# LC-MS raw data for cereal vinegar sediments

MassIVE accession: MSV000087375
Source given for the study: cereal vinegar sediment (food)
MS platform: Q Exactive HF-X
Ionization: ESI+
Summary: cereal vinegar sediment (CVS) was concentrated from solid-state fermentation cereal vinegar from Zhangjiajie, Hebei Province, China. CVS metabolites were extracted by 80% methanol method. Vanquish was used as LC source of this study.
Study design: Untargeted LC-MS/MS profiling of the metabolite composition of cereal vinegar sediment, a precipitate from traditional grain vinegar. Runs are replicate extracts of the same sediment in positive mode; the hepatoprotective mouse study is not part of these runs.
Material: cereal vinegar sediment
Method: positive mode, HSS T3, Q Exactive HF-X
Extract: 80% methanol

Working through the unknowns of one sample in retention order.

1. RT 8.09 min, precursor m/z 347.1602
70.0660		7.6 [C4H8N+]
72.0814		5.0 [C4H10N+]
81.0341		5.0 [C5H5O+]
86.0972		11.4 [C5H12N+]
97.0290		6.0 [C5H5O2+]
120.0813		7.0 [C8H10N+]
161.0593		3.9
164.1072		7.4 [C10H14NO+]
166.0871		4.3 [C9H12NO2+]
192.1028		4.2 [C11H14NO2+]
204.1027		5.2 [C12H14NO2+]
216.1030		20.5 [C13H14NO2+]
252.1600		6.1
301.1186		5.9 [C16H17N2O4+]
329.1152		8.7
329.1535		13.1
330.1373		8.3
347.1612		100.0 [C18H23N2O5+ (precursor)]
Result: C18H23N2O5+; most likely C18H22N2O5 as [M+H]+. No structure assigned.
Possible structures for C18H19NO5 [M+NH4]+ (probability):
- COC1C=C2CCN(C)C2C2c3cc4c(cc3C(=O)OC12)OCO4 0.10
- 3-Epimacronine, COC1C=CC23c4cc5c(cc4C(=O)OC2CN(C)C3C1)OCO5 0.04
- other 0.86

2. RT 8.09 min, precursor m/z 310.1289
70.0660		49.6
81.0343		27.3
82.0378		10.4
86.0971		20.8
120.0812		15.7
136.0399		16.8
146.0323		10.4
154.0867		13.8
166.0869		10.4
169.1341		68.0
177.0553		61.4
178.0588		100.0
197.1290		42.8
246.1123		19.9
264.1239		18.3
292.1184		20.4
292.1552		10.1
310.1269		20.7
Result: C15H20NO6+; most likely C15H19NO6 as [M+H]+. No structure assigned.

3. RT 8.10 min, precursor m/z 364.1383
70.0660		31.9 [C4H8N+]
72.0816		100.0 [C4H10N+]
86.0973		12.7 [C5H12N+]
110.0718		9.1
120.0813		46.1 [C8H10N+]
163.0869		9.9
166.0861		12.4 [C9H12NO2+]
171.1501		76.8
199.1446		13.3
218.0821		8.8 [C12H12NO3+]
219.1499		35.5
220.0975		10.2 [C12H14NO3+]
232.0975		8.5 [C13H14NO3+]
265.1166		39.3
272.1297		8.8 [C16H18NO3+]
304.1192		31.4 [C16H18NO5+]
318.1370		17.4
346.1306		14.3 [C18H20NO6+]
Result: Tentative composition C18H22NO7+.
